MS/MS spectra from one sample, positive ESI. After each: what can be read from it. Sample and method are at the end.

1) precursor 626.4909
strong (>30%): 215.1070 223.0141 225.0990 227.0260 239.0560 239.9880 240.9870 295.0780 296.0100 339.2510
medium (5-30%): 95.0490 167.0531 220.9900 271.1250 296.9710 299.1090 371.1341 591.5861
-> No confident formula. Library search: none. RT = 1414 s

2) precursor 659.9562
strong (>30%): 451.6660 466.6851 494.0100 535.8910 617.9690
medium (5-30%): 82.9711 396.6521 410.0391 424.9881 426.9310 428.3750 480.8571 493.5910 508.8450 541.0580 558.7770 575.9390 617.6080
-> Reads as inorganic or metal-containing ion. RT = 1414 s

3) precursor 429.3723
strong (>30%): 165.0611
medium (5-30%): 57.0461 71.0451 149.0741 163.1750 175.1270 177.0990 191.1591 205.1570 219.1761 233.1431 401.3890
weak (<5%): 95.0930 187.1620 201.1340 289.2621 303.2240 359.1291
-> The ion is C29H49O2+. A better scan would help confirm this. Some main peaks are unassigned, so the spectrum may be mixed. RT = 1417 s

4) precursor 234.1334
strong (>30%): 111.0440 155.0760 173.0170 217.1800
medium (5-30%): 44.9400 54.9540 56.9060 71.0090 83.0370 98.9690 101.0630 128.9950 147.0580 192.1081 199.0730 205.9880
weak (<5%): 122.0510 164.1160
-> Ion formula probably C10H20NO5+. A better scan would help confirm this. Some main peaks are unassigned, so the spectrum may be mixed. RT = 1414 s

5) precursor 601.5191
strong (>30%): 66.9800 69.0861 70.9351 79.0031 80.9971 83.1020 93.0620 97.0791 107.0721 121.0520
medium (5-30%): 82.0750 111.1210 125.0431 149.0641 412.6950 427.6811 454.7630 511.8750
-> The ion is C39H69O4+. A better scan would help confirm this. Some main peaks are unassigned, so the spectrum may be mixed. RT = 1414 s

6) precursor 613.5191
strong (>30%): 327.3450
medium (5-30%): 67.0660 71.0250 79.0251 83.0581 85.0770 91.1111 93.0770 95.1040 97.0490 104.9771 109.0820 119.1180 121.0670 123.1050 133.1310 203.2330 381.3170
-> Ion formula probably C40H69O4+. Some main peaks are unassigned, so the spectrum may be mixed. RT = 1415 s

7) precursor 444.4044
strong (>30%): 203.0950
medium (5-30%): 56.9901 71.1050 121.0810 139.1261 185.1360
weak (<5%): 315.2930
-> The ion is C26H54NO4+. A better scan would help confirm this. RT = 1415 s

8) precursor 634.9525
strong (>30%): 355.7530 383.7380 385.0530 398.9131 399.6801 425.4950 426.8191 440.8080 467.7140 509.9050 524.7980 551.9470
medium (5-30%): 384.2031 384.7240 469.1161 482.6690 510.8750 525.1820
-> Reads as inorganic or metal-containing ion. RT = 1417 s

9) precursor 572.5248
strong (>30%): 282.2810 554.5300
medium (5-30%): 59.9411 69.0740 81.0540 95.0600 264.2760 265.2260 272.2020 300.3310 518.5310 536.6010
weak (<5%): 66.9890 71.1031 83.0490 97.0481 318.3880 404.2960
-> Ion formula probably C34H70NO5+. Some main peaks are unassigned, so the spectrum may be mixed. RT = 1415 s

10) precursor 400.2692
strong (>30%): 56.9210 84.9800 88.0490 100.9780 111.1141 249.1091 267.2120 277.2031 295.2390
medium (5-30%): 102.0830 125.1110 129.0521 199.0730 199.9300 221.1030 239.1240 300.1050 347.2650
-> Ion formula probably C21H38NO6+. Some main peaks are unassigned, so the spectrum may be mixed. RT = 1416 s

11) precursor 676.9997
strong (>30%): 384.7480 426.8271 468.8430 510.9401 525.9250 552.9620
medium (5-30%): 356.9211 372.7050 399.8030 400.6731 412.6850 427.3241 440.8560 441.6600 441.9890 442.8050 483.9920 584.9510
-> Reads as inorganic or metal-containing ion. RT = 1416 s

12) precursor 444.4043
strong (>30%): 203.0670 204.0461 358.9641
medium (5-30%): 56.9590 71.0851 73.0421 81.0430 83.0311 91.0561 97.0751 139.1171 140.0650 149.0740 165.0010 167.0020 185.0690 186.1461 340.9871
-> The ion is C26H54NO4+. A better scan would help confirm this. Some main peaks are unassigned, so the spectrum may be mixed. RT = 1416 s

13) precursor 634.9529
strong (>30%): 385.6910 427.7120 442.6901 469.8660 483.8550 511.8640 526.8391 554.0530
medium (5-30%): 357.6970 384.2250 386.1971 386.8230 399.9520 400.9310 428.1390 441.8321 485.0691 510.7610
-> Reads as inorganic or metal-containing ion. RT = 1416 s

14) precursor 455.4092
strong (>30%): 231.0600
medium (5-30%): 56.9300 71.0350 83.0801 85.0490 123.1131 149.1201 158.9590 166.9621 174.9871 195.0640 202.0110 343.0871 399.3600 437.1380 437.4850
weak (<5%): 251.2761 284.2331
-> Ion formula probably C28H55O4+. A better scan would help confirm this. Some main peaks are unassigned, so the spectrum may be mixed. RT = 1417 s

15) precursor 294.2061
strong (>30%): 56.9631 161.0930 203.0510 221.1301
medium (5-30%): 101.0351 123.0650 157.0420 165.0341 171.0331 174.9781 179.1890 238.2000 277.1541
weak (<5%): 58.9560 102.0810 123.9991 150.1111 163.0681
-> Ion formula probably C17H28NO3+. Some main peaks are unassigned, so the spectrum may be mixed. RT = 1415 s

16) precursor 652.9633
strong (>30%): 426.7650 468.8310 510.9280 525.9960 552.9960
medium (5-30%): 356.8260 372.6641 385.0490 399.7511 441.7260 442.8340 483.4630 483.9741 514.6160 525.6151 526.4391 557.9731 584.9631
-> Reads as inorganic or metal-containing ion. RT = 1416 s

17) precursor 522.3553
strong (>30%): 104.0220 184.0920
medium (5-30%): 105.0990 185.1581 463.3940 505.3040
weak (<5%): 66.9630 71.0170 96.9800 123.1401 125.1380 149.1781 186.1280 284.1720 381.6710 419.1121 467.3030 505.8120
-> The ion is C26H53NO7P+. A better scan would help confirm this. Some main peaks are unassigned, so the spectrum may be mixed. RT = 1414 s

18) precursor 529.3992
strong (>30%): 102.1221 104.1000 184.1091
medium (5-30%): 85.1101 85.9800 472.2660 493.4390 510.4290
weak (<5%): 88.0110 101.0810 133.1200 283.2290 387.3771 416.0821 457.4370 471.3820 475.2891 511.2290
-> Ion formula probably C32H53N2O4+. A better scan would help confirm this. RT = 1415 s

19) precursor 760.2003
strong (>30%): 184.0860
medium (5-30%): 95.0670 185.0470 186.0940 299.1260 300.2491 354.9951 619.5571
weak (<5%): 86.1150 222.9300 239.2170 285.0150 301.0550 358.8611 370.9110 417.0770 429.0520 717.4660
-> Reads as siloxane background ion. A better scan would help confirm this. RT = 1417 s

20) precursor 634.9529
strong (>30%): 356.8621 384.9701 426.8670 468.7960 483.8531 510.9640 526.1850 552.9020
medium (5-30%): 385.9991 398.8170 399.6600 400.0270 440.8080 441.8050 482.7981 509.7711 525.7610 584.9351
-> Reads as inorganic or metal-containing ion. RT = 1414 s

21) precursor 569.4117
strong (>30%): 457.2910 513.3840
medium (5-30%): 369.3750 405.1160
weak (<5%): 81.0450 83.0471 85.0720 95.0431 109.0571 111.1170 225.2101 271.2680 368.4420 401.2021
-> Ion formula probably C36H58O3P+. RT = 1415 s.
Possible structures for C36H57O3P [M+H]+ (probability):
  CCCCC(CC)COp1oc2c(C(C)(C)C)cc(C(C)(C)C)cc2c2cc(C(C)(C)C)cc(C(C)(C)C)c2o1, p=0.30
  not listed, p=0.70

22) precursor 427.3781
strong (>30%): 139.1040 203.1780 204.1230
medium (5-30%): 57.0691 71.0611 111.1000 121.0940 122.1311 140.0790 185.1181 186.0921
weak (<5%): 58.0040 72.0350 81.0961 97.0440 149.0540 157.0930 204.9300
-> Ion C26H51O4+, likely [M+H]+ of C26H50O4; structure open. Some main peaks are unassigned, so the spectrum may be mixed. RT = 1415 s

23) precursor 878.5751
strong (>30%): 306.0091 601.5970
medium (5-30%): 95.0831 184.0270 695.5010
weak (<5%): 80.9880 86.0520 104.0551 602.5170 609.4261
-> Ion formula probably C45H85NO13P+. RT = 1414 s

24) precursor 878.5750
strong (>30%): 184.0880 603.5991 697.5521 [C41H78O6P+]
medium (5-30%): 104.0801 147.0211 [C5H8O3P+] 306.0520 [C14H13NO5P+] 306.8920 308.0200 502.2180 528.1800 538.6670 601.4720 602.4730 602.7751 604.0311 697.9120 821.3370 821.7110
-> Ion formula probably C45H85NO13P+. RT = 1416 s

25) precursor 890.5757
strong (>30%): 327.2931 568.5560 613.5790 [C41H75NO2+•] 622.5621
medium (5-30%): 91.0940 123.0430 [C7H7O2+] 146.9480 [C3O5P+] 184.1250 203.2100 269.1980 299.3590 600.5950 621.5671 746.5341 805.5760
weak (<5%): 81.0050 86.0970 102.0771
-> Ion formula probably C46H85NO13P+. RT = 1414 s

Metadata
Source: Homo sapiens
MS platform: Orbitrap Eclipse
Study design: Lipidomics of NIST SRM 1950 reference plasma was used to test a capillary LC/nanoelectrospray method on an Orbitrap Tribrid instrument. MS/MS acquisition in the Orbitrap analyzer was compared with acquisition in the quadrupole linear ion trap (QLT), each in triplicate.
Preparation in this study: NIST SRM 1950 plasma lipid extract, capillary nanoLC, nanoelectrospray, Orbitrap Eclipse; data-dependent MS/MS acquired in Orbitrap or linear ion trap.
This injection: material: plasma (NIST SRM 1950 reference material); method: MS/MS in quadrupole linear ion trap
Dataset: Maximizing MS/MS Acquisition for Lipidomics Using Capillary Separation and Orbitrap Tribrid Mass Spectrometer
Tags: lipidomics, nanoLC, tribrid instrument
MassIVE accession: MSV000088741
